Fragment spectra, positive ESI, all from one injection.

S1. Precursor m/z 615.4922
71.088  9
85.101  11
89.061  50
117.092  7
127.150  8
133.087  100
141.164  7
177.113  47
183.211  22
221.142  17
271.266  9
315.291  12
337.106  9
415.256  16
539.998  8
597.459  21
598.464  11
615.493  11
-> Losses from the precursor: NH3 to 598.464. Low-mass fragments fit 141.164 C10H21+, 89.061 C4H9O2+, 85.101 C6H13+. Tentative formulas, best first: C34H67N2O7+ (score 0.38, explains 82%). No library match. Retention time: 7.5 min.

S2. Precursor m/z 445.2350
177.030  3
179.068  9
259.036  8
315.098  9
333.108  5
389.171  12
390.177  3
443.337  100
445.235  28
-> Losses from the precursor: C4H8 to 389.171. Peaks explained: 389.171 C16H31NaO7P+, 315.098 C12H21NaO6P+, 259.036 C8H13NaO6P+, 179.068 C8H12NaO3+. Ion formula probably C20H39NaO7P+. Some main peaks are unassigned, so the spectrum may be mixed. Retention time: 7.5 min.

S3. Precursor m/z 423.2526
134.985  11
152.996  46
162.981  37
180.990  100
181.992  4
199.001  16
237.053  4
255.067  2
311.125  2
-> [M+H]+ of C20H39O7P; best candidate, uncertain: dibutyl 2-dibutoxyphosphorylbutanedioate, CCCCOC(=O)CC(C(=O)OCCCC)P(=O)(OCCCC)OCCCC. A better scan would help confirm this. Retention time: 7.5 min.
Possible structures for C20H39O7P [M+H]+ (probability): 57% dibutyl 2-dibutoxyphosphorylbutanedioate, CCCCOC(=O)CC(C(=O)OCCCC)P(=O)(OCCCC)OCCCC | 43% other

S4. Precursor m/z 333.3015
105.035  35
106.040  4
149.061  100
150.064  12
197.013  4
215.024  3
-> Ion formula probably C19H41O4+. A better scan would help confirm this. Retention time: 7.5 min.

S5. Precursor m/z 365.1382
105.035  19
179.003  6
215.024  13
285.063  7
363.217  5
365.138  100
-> Ion formula probably C20H22NaO5+. A better scan would help confirm this. Retention time: 7.6 min.

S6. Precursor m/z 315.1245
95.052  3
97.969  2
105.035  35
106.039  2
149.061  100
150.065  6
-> Likely Diethylene glycol dibenzoate, O=C(OCCOCCOC(=O)c1ccccc1)c1ccccc1 or a close isomer (C18H18O5, [M+H]+). Retention time: 7.7 min.
Possible structures for C18H18O5 [M+H]+ (probability): 42% Diethylene glycol dibenzoate, O=C(OCCOCCOC(=O)c1ccccc1)c1ccccc1 | 58% other

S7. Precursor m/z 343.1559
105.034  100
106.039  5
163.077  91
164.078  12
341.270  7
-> Main product ions: 163.077 C10H11O2+, 105.034 C7H5O+. [M+H]+ of C20H22O5; best candidate, uncertain: Di(propylene glycol) dibenzoate, CC(COCC(C)OC(=O)c1ccccc1)OC(=O)c1ccccc1. Likely class: Benzene and substituted derivatives. Retention time: 7.9 min.
Possible structures for C20H22O5 [M+H]+ (probability): 61% Di(propylene glycol) dibenzoate, CC(COCC(C)OC(=O)c1ccccc1)OC(=O)c1ccccc1 | 11% 2-(2-benzoyloxypropoxy)propyl benzoate, CC(COC(=O)c1ccccc1)OCC(C)OC(=O)c1ccccc1 | 10% 3-(3-benzoyloxypropoxy)propyl benzoate, O=C(OCCCOCCCOC(=O)c1ccccc1)c1ccccc1 | 9% 2-(1-benzoyloxypropan-2-yloxy)propyl benzoate, CC(COC(=O)c1ccccc1)OC(C)COC(=O)c1ccccc1 | 9% other

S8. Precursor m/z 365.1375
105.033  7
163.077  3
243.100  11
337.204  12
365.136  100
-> Ion formula probably C20H22NaO5+. Retention time: 8.1 min.

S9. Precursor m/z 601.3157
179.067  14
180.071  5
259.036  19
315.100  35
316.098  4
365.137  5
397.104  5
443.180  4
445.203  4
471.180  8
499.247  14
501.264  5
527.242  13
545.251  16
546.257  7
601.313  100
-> Losses from the precursor: C4H8 to 545.251. Likely formula C28H51O10P ([M+Na]+, ion C28H51NaO10P+). A better scan would help confirm this. Retention time: 8.2 min.

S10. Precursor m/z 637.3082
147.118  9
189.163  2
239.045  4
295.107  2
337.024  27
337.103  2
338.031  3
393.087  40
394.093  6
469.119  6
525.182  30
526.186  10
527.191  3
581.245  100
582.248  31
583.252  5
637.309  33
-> Losses from the precursor: C4H8 to 581.245. Low-mass fragments fit 147.118 C11H15+. No confident formula. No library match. Retention time: 8.3 min.

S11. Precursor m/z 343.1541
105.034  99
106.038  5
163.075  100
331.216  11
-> Tentatively 3-(2-benzoyloxypropoxy)propyl benzoate, CC(COCCCOC(=O)c1ccccc1)OC(=O)c1ccccc1 or a related isomer (C20H22O5, [M+H]+). Likely class: Benzene and substituted derivatives. Retention time: 8.4 min.
Possible structures for C20H22O5 [M+H]+ (probability): 30% Di(propylene glycol) dibenzoate, CC(COCC(C)OC(=O)c1ccccc1)OC(=O)c1ccccc1 | 21% 3-(3-benzoyloxypropoxy)propyl benzoate, O=C(OCCCOCCCOC(=O)c1ccccc1)c1ccccc1 | 14% 2-(2-benzoyloxypropoxy)propyl benzoate, CC(COC(=O)c1ccccc1)OCC(C)OC(=O)c1ccccc1 | 9% 3-(2-benzoyloxypropoxy)propyl benzoate, CC(COCCCOC(=O)c1ccccc1)OC(=O)c1ccccc1 | 26% other

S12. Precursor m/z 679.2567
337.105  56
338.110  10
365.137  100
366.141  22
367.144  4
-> Tentative formulas, best first: C28H43N2O17+ (score 0.12, explains 100%). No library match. Retention time: 8.8 min.

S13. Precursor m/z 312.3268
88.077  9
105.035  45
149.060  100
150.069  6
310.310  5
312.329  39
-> Composition C20H42NO+; not identified further. A better scan would help confirm this. Some main peaks are unassigned, so the spectrum may be mixed. Retention time: 8.9 min.

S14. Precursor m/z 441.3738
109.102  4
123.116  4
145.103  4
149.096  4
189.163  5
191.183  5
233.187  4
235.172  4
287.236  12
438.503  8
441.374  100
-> Likely formula C30H48O2 ([M+H]+, ion C30H49O2+). Likely class: Prenol lipids. Retention time: 8.9 min.
Possible structures for C30H48O2 [M+H]+ (probability): 14% 11-oxo-beta-amyrin, CC1(C)CCC2(C)CCC3(C)C(=CC(=O)C4C5(C)CCC(O)C(C)(C)C5CCC43C)C2C1 | 13% 11-oxo-alpha-amyrin, CC1CCC2(C)CCC3(C)C(=CC(=O)C4C5(C)CCC(O)C(C)(C)C5CCC43C)C2C1C | 73% other

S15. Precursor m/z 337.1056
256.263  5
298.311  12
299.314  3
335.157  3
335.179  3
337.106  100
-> Ion formula probably C18H18NaO5+. A better scan would help confirm this. Retention time: 9.1 min.

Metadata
Sample origin: Homo sapiens
Mass spectrometer: maXis
Preparation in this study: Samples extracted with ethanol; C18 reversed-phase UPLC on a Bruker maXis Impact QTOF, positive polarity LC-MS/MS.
Clinical group: healthy late preterm infant
Material: feces
Method: C18 RP-UPLC maXis Impact positive mode
